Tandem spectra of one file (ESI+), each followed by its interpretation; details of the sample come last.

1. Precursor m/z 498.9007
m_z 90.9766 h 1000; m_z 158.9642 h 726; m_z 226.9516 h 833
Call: Reads as salt cluster ion (C7H3O10F6Na6+). (p = 0.96). RT 8.3 min.

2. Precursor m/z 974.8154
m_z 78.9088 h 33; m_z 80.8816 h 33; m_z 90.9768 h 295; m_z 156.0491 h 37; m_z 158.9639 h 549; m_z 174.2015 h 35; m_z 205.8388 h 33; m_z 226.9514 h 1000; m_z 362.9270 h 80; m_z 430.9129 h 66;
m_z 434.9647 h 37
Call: Reads as salt cluster ion (C14H10O24F6Na13+). (p = 0.88). RT 8.3 min.

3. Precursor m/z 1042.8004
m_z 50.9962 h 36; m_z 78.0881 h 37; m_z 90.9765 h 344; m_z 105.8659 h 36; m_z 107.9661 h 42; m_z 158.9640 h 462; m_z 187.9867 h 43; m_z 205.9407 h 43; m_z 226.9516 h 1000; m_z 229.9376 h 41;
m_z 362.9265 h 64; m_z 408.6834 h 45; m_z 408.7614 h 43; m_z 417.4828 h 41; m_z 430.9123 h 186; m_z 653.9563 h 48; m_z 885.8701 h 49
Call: Reads as salt cluster ion (C15H11O26F6Na14+). (p = 0.90). RT 8.4 min.

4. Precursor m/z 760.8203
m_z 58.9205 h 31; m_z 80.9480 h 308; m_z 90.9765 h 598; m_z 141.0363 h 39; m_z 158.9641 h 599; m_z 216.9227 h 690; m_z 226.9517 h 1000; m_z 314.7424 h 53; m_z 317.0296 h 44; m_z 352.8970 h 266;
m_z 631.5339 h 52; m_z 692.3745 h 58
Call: Reads as salt cluster ion (C10H10O20ClNa12+). (p = 0.74). RT 8.5 min.

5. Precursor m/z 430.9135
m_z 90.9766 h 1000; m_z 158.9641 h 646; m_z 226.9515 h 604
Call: Reads as salt cluster ion (C6H6O12Na7+). (p = 0.84). RT 8.5 min.

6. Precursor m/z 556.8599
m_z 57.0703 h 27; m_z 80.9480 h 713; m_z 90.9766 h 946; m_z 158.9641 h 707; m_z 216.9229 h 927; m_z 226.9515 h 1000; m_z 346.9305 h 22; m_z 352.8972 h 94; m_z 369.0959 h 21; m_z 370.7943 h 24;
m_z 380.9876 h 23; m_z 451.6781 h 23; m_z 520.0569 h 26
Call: Likely inorganic or metal-containing ion. (p = 0.80). RT 8.6 min.

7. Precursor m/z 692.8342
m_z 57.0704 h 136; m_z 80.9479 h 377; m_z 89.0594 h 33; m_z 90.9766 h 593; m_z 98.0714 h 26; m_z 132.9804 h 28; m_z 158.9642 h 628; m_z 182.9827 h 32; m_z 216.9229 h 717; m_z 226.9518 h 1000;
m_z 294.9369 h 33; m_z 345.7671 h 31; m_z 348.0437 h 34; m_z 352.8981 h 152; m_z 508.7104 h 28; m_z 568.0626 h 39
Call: Likely inorganic or metal-containing ion. (p = 0.80). RT 8.6 min.

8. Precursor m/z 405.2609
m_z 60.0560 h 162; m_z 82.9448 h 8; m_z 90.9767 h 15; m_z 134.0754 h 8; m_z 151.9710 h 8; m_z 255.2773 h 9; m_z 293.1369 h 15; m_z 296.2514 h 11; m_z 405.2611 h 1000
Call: [M+Na]+ of C22H38O5, probably Triton X-45(n=4), CC(C)(C)CC(C)(C)c1ccc(OCCOCCOCCOCCO)cc1. Class: Benzene and substituted derivatives. This ion alone may not settle the call. (p = 0.72). RT 8.6 min.
Peak assignments: 405.2611: precursor | 293.1369: C14H22NaO5+

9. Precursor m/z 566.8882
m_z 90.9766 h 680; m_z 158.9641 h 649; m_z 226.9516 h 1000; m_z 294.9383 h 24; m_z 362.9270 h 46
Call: Likely inorganic or metal-containing ion. (p = 0.80). RT 8.6 min.

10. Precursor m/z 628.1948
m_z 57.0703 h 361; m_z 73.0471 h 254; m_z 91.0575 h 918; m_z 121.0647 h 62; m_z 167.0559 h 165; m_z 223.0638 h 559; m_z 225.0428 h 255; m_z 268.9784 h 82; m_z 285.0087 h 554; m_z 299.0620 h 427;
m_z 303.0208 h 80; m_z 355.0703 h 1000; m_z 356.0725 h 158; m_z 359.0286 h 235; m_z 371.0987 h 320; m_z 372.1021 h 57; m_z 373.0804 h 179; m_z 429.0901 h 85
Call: Likely siloxane background ion. (p = 0.95). RT 8.7 min.

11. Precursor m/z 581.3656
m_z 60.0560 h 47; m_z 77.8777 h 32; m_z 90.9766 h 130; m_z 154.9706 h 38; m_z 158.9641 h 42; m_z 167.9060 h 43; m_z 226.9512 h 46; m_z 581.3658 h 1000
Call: The ion is C30H54NaO9+. This ion alone may not settle the call. RT 8.7 min.

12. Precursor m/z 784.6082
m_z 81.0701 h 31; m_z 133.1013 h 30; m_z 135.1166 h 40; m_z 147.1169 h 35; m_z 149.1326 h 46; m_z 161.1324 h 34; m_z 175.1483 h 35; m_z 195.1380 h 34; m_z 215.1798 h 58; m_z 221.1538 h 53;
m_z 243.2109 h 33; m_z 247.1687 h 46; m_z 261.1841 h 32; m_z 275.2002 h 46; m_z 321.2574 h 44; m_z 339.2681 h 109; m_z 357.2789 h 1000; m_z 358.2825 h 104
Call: Best ion formula, uncertain: C48H82NO7+. (p = 0.54). RT 8.7 min.
Peak assignments: 357.2789: C24H37O2+ | 339.2681: C24H35O+ | 321.2574: C24H33+ | 275.2002: C18H27O2+ | 247.1687: C16H23O2+ | 221.1538: C14H21O2+ | 215.1798: C16H23+ | 149.1326: C11H17+ | 135.1166: C10H15+
Chance of each structure for C48H78O7 [M+NH4]+: CC(CCC(=O)O)C1CCC2C3C(O)CC4CC(OC(=O)CCC(C)C5CCC6C7CCC8CC(O)CCC8(C)C7CC(O)C56C)CCC4(C)C3CCC12C 0.15 | CC(CCC(=O)OC1CCC2(C)C(C1)CC(O)C1C2CCC2(C)C(C(C)CCC(=O)O)CCC12)C1CCC2C3C(O)CC4CC(O)CCC4(C)C3CCC12C 0.12 | CC(CCC(=O)OC(=O)CCC(C)C1CCC2C3C(O)CC4CC(O)CCC4(C)C3CCC12C)C1CCC2C3C(O)CC4CC(O)CCC4(C)C3CCC12C 0.03 | none of these 0.70

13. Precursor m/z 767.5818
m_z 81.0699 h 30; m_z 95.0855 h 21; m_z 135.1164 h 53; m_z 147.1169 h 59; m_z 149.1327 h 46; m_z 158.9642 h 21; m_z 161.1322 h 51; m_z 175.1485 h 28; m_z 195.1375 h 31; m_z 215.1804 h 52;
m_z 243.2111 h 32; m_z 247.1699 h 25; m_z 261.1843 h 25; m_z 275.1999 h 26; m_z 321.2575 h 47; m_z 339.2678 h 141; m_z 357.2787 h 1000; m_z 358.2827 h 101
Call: [M+H]+ of C48H78O7; a weak lead is CC(CCC(=O)OC1CCC2(C)C(CCC3C2CC(O)C2(C)C(C(C)CCC(=O)O)CCC32)C1)C1CCC2C3CCC4CC(O)CCC4(C)C3CC(O)C12C or something close to it. Class: Steroids and steroid derivatives. (p = 0.51). RT 8.7 min.
Peak assignments: 357.2787: C24H37O2+ | 339.2678: C24H35O+ | 321.2575: C24H33+ | 215.1804: C16H23+ | 161.1322: C12H17+ | 149.1327: C11H17+ | 147.1169: C11H15+ | 135.1164: C10H15+

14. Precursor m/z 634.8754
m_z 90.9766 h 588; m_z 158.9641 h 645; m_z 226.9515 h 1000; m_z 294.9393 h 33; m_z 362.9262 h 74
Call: Likely inorganic or metal-containing ion. (p = 0.80). RT 8.7 min.

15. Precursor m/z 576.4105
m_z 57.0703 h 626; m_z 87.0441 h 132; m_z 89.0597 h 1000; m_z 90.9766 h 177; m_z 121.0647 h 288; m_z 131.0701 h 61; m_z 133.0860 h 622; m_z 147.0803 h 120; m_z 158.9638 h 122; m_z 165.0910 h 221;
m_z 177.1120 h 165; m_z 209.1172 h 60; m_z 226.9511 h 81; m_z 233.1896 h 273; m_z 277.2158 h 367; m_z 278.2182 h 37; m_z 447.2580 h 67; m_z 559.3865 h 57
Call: [M+NH4]+ of C30H54O9; best candidate, uncertain: Anapoe-X-114, CC(C)(C)CC(C)(C)c1ccc(OCCOCCOCCOCCOCCOCCOCCOCCO)cc1. (p = 0.53). RT 8.7 min.
Peak assignments: 559.3865: C30H55O9+ loss of NH3 | 447.2580: C22H39O9+ | 277.2158: C18H29O2+ | 233.1896: C16H25O+ | 209.1172: C12H17O3+ | 177.1120: C8H17O4+ | 165.0910: C10H13O2+ | 147.0803: C10H11O+ | 133.0860: C6H13O3+ | 131.0701: C6H11O3+ | 121.0647: C8H9O+ | 89.0597: C4H9O2+ | 87.0441: C4H7O2+ | 57.0703: C4H9+
Chance of each structure for C30H54O9 [M+NH4]+: Anapoe-X-114, CC(C)(C)CC(C)(C)c1ccc(OCCOCCOCCOCCOCCOCCOCCOCCO)cc1 0.53 | CCCCCCCCc1ccc(OCCOCCOCCOCCOCCOCCOCCOCCO)cc1 0.11 | none of these 0.36

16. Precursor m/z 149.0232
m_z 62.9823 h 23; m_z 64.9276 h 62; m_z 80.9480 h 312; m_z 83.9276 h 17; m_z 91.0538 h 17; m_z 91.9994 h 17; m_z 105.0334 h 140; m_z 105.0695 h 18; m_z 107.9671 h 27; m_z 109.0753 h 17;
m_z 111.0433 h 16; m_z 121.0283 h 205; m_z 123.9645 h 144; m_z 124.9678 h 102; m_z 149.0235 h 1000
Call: Best ion formula, uncertain: C8H5O3+. RT 8.7 min.

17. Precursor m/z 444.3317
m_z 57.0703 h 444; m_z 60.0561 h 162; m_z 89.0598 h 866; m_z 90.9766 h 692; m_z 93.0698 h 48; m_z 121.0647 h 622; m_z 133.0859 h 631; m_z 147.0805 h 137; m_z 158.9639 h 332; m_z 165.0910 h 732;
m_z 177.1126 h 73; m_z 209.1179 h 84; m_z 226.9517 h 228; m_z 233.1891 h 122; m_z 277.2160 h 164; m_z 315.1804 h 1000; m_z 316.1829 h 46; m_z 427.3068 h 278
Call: [M+NH4]+ of C24H42O6, probably CC(C)(C)CC(C)(C)c1ccc(OCCOCCOCCOCCOCCO)cc1. Class: Benzene and substituted derivatives. (p = 0.75). RT 8.8 min.
Peak assignments: 427.3068: C24H43O6+ loss of NH3 | 315.1804: C16H27O6+ from *c1ccc(OCCOCCOCCOCCOCCO)cc1 | 233.1891: C16H25O+ from *CCOc1ccc(C(C)(C)CC(C)(C)C)cc1 | 209.1179: C12H17O3+ | 165.0910: C10H13O2+ | 147.0805: C10H11O+ | 121.0647: C8H9O+ | 93.0698: C7H9+ | 57.0703: C4H9+ from *C(C)(C)C
Chance of each structure for C24H42O6 [M+NH4]+: CC(C)(C)CC(C)(C)c1ccc(OCCOCCOCCOCCOCCO)cc1 0.75 | none of these 0.25

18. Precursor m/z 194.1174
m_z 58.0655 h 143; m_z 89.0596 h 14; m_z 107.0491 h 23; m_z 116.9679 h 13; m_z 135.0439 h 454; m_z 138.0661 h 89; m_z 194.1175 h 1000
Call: [M]+ of C11H16NO2; best candidate, uncertain: (4-carboxyphenyl)methyl-trimethylazanium, C[N+](C)(C)Cc1ccc(C(=O)O)cc1. (p = 0.57). RT 8.8 min.
Peak assignments: 194.1175: precursor | 135.0439: C8H7O2+ loss of C3H9N | 107.0491: C7H7O+ loss of C4H9NO | 58.0655: C3H8N+
Chance of each structure for C11H16NO2 [M]+: (4-carboxyphenyl)methyl-trimethylazanium, C[N+](C)(C)Cc1ccc(C(=O)O)cc1 0.57 | (3-carboxyphenyl)methyl-trimethylazanium, C[N+](C)(C)Cc1cccc(C(=O)O)c1 0.06 | none of these 0.37

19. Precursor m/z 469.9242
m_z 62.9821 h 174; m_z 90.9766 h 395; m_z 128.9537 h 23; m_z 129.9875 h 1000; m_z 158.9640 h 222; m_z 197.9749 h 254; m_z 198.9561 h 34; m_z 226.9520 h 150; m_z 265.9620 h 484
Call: Likely inorganic or metal-containing ion. (p = 0.80). RT 8.8 min.

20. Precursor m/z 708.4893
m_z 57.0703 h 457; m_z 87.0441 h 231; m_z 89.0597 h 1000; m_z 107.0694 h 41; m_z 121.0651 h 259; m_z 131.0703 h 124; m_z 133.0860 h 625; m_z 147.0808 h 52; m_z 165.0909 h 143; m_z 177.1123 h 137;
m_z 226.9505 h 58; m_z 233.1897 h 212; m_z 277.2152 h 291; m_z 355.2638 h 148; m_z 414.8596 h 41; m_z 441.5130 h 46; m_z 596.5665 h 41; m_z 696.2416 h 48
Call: [M+NH4]+ of C36H66O12, probably Octoxynol-11, CC(C)(C)CC(C)(C)c1ccc(OCCOCCOCCOCCOCCOCCOCCOCCOCCOCCOCCO)cc1. Class: Benzene and substituted derivatives. (p = 0.74). RT 8.8 min.
Peak assignments: 355.2638: C24H35O2+ | 277.2152: C18H29O2+ from *CCOCCOc1ccc(C(C)(C)CC(C)(C)C)cc1 | 233.1897: C16H25O+ from *CCOc1ccc(C(C)(C)CC(C)(C)C)cc1 | 177.1123: C8H17O4+ from *CCOCCOCCOCCO | 165.0909: C10H13O2+ | 147.0808: C10H11O+ | 133.0860: C6H13O3+ from *CCOCCOCCO | 131.0703: C6H11O3+ | 121.0651: C8H9O+ | 107.0694: C4H11O3+ from *OCCOCCO | 89.0597: C4H9O2+ from *CCOCCO | 87.0441: C4H7O2+ | 57.0703: C4H9+ from *C(C)(C)C
Chance of each structure for C36H66O12 [M+NH4]+: Octoxynol-11, CC(C)(C)CC(C)(C)c1ccc(OCCOCCOCCOCCOCCOCCOCCOCCOCCOCCOCCO)cc1 0.74 | CCCCCCCCc1ccc(OCCOCCOCCOCCOCCOCCOCCOCCOCCOCCOCCO)cc1 0.03 | none of these 0.23

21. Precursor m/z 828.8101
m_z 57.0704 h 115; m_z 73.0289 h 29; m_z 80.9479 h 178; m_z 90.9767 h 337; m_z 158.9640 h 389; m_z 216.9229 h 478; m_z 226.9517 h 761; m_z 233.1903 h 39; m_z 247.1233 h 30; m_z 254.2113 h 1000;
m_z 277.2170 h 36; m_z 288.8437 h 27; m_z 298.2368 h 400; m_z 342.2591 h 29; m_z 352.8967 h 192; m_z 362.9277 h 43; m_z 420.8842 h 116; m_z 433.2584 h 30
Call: Reads as salt cluster ion (C11H11O22ClNa13+). A better scan would help confirm this. (p = 0.80). RT 8.8 min.

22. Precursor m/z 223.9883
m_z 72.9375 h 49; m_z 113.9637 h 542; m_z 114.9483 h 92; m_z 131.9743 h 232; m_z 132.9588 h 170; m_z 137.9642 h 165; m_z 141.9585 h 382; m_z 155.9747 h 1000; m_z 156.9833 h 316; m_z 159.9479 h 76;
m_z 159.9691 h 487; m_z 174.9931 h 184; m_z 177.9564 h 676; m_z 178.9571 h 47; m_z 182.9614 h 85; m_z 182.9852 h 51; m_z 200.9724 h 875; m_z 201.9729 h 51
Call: Likely inorganic or metal-containing ion. (p = 0.80). RT 8.9 min.

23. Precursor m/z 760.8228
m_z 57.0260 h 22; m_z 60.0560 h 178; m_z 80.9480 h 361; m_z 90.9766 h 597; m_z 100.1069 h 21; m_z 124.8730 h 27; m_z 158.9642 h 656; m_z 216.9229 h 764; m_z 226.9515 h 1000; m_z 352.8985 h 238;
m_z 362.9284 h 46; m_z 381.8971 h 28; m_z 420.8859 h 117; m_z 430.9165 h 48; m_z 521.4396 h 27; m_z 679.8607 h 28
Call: Reads as salt cluster ion (C10H10O20ClNa12+). (p = 0.74). RT 8.9 min.

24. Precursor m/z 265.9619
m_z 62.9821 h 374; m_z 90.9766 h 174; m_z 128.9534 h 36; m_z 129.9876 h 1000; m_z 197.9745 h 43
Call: Likely inorganic or metal-containing ion. (p = 0.80). RT 8.9 min.

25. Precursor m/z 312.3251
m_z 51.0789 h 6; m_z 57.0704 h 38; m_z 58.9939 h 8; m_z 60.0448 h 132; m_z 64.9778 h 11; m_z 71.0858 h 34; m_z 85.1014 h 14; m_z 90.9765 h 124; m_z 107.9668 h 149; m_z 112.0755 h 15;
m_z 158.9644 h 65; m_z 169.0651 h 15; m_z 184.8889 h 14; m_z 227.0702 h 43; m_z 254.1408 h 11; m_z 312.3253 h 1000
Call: The ion is C20H42NO+. RT 8.9 min.

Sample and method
Organism or sample type: Homo sapiens
Acquired on: Q Exactive
Method: C18 RP UHPLC positive, Q Exactive
Material: stool
Treatment: stored in buffer
Study: Neurogerm Core buffer-stored samples.
